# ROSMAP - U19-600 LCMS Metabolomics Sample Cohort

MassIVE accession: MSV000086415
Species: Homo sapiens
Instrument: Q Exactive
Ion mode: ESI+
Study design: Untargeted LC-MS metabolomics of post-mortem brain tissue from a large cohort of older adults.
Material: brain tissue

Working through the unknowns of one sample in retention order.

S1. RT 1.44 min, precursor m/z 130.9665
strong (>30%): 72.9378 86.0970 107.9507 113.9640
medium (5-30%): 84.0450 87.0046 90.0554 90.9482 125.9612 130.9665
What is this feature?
Probably not a sample metabolite as such: iron adduct ion, FeC2H5NO2+.

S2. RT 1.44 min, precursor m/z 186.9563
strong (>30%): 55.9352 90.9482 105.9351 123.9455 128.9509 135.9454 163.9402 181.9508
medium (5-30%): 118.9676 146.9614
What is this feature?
Likely inorganic or metal-containing ion.

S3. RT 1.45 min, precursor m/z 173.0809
strong (>30%): 81.0705 [C6H9+ (C2H4O4 lost)] 109.0651 [C7H9O+ (CH2O2 + H2O lost)] 137.0597 [C8H9O2+ (2 H2O lost)]
medium (5-30%): 111.0443 [C6H7O2+ (C2H6O2 lost)] 127.0756 [C7H11O2+ (CH2O2 lost)] 148.9771 149.9402 149.9613 150.0143 155.0703 [C8H11O3+ (H2O lost)]
What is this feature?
C8H13O4+; most likely C8H12O4 as [M+H]+. No structure assigned.

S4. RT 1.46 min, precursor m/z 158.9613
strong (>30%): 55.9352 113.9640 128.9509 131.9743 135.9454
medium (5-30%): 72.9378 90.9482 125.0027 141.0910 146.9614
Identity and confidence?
Likely inorganic or metal-containing ion.

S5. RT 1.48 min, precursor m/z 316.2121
strong (>30%): 216.1231 [C10H18NO4+] 316.2119 [precursor]
medium (5-30%): 70.0659 [C4H8N+] 84.0812 [C5H10N+] 87.0446 [C4H7O2+] 102.0917 [C5H12NO+] 115.0392 [C5H7O3+] 159.0653 [C7H11O4+] 176.0918 [C7H14NO4+] 217.1265
Annotation?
[M+H]+ of C16H29NO5; best candidate, uncertain: COC(=O)CCC(=O)OCCN1C(C)(C)CC(O)CC1(C)C.
Candidates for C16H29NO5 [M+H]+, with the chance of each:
COC(=O)CCC(=O)OCCN1C(C)(C)CC(O)CC1(C)C, p=0.62
C=C(CC(=O)OC)OOCCN1C(C)(C)CC(O)CC1(C)C, p=0.06
COC(=O)CCC(=O)OCCN1C(C)(C)CCC(O)C1(C)C, p=0.03
not listed, p=0.29

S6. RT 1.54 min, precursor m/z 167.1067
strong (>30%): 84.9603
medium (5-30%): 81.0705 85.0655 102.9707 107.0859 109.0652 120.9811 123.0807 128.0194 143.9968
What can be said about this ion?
C10H15O2+; most likely C10H14O2 as [M+H]+. No structure assigned. Much of the strong signal is not assigned to this ion.

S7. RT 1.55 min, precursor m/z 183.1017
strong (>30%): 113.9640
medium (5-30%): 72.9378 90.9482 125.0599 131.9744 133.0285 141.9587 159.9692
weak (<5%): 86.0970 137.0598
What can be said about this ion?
Ion formula C10H15O3+; adduct and structure open. Possibly formed in the source. Much of the strong signal is not assigned to this ion.

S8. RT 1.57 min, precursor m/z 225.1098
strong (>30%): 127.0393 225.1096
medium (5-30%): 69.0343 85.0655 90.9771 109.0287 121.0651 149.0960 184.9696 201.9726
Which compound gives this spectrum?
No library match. No confident formula. Fragments with one fitting formula: 85.0655 C5H9O+.

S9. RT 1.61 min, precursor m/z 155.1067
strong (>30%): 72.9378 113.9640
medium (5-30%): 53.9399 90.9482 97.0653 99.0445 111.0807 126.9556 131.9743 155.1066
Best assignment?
Ion formula C9H15O2+; adduct and structure open. A better scan would help confirm this. Much of the strong signal is not assigned to this ion.

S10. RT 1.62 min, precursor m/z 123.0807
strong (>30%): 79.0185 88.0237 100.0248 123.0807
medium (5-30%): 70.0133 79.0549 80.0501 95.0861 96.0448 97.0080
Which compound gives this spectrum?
C8H11O+; most likely C8H10O as [M+H]+. No structure assigned.

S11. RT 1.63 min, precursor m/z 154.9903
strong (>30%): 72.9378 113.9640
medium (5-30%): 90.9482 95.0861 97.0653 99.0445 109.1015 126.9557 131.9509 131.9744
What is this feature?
Likely inorganic or metal-containing ion.

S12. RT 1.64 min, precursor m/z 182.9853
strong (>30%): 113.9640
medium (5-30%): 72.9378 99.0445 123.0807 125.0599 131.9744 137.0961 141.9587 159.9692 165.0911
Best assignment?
Probably not a sample metabolite as such: iron adduct ion, FeC5H7N2O2+.

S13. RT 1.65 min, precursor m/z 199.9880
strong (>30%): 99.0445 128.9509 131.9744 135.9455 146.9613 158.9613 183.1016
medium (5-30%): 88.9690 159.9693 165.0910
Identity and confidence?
Probably not a sample metabolite as such: iron adduct ion, FeC5H8N2O3+.

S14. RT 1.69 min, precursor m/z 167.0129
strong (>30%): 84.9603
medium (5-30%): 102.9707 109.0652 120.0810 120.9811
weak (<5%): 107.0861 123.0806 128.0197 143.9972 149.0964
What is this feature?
Probably not a sample metabolite as such: calcium adduct ion, CaC5H7N2O2+.

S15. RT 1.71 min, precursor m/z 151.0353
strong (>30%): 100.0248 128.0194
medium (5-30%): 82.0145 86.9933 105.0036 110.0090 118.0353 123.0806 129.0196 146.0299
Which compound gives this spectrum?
Probably not a sample metabolite as such: magnesium adduct ion, MgC5H7N2O2+.

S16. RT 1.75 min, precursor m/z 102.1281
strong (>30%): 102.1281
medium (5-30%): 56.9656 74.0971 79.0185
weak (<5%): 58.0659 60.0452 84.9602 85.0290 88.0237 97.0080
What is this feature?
[M+H]+ of C6H15N; best candidate, uncertain: Triethylamine, CCN(CC)CC.

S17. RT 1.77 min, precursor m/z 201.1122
strong (>30%): 99.0445 [C5H7O2+] 131.9744 183.1016 [C10H15O3+ (H2O lost)]
medium (5-30%): 123.0807 [C8H11O+ (C2H6O3 lost)] 125.0598 [C7H9O2+ (C3H8O2 lost)] 132.9696 137.0961 [C9H13O+ (CH2O2 + H2O lost)] 141.0910 [C8H13O2+ (C2H4O2 lost)] 155.1067 [C9H15O2+ (CH2O2 lost)] 165.0910 [C10H13O2+ (2 H2O lost)]
Identity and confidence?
C10H17O4+; most likely C10H16O4 as [M+H]+. No structure assigned.
Candidates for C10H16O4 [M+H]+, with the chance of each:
6,9-dioxo-decanoic acid, CC(=O)CCC(=O)CCCCC(=O)O, p=0.31
not listed, p=0.69

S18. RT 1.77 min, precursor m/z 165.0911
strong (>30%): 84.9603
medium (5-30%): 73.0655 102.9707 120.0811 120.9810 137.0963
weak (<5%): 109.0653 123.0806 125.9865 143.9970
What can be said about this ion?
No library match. No confident formula. Fragments with one fitting formula: 137.0963 C9H13O+, 120.0811 C8H10N+, 73.0655 C4H9O+.

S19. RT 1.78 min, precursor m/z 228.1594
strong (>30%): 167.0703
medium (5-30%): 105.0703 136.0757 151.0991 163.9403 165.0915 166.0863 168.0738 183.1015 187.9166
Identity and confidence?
C12H22NO3+; most likely C12H18O3 as [M+NH4]+. No structure assigned. Much of the strong signal is not assigned to this ion.

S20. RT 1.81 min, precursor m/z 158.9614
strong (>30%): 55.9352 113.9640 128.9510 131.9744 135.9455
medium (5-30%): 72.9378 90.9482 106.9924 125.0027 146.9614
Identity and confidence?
Likely inorganic or metal-containing ion.

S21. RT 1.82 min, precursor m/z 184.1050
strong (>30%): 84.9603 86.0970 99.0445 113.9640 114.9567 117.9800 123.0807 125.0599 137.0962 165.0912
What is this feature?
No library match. No confident formula. Fragments with one fitting formula: 86.0970 C5H12N+.

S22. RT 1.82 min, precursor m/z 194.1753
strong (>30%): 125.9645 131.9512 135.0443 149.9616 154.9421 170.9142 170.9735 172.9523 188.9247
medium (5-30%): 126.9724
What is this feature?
Likely inorganic or metal-containing ion.

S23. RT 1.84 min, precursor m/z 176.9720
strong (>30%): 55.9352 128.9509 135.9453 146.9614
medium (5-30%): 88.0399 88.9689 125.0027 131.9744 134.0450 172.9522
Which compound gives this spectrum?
Likely inorganic or metal-containing ion.

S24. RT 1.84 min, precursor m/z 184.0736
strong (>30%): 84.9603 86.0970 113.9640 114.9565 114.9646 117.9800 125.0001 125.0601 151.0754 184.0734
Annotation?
Ion formula C5H15NO4P+; adduct and structure open. Much of the strong signal is not assigned to this ion.

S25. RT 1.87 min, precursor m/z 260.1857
strong (>30%): 81.0341 [C5H5O+] 98.9846 109.0288 [C6H5O2+] 127.0391 [C6H7O3+]
medium (5-30%): 85.0291 [C4H5O2+] 99.0446 [C5H7O2+] 110.0321 145.0493 [C6H9O4+] 188.0710 237.9080
What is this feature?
Ion formula probably C13H26NO4+. Another ion of the same compound would help confirm this.

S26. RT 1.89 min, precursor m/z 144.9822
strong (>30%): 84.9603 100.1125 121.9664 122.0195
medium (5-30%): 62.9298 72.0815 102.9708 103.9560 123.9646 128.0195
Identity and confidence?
Likely inorganic or metal-containing ion.

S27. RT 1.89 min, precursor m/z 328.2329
strong (>30%): 89.0603 [C4H9O2+] 133.0861 [C6H13O3+] 283.1751 [C12H27O7+ (C2H7N lost)]
medium (5-30%): 70.0659 116.0712 134.0897 171.1332 177.1122 [C8H17O4+] 264.8725 284.1786
Identity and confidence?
[M+NH4]+ of C14H30O7; best candidate, uncertain: CCOCCOCCOCCOCCOCCOCCO. Class: Organooxygen compounds.
Candidates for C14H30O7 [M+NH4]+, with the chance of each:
CCOCCOCCOCCOCCOCCOCCO, p=0.61
not listed, p=0.39

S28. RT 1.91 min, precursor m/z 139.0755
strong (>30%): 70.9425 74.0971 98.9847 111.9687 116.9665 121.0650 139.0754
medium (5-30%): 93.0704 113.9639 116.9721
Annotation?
Ion formula C8H11O2+; adduct and structure open. A better scan would help confirm this. Much of the strong signal is not assigned to this ion.

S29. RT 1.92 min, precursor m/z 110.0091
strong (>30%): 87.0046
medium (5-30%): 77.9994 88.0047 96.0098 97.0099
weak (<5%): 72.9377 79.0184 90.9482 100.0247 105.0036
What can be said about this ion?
Probably not a sample metabolite as such: magnesium adduct ion, MgC3H4NO2+.

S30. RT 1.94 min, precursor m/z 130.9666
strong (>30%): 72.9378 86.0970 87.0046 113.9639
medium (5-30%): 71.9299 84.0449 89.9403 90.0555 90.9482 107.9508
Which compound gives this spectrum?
Probably not a sample metabolite as such: iron adduct ion, FeC2H5NO2+.
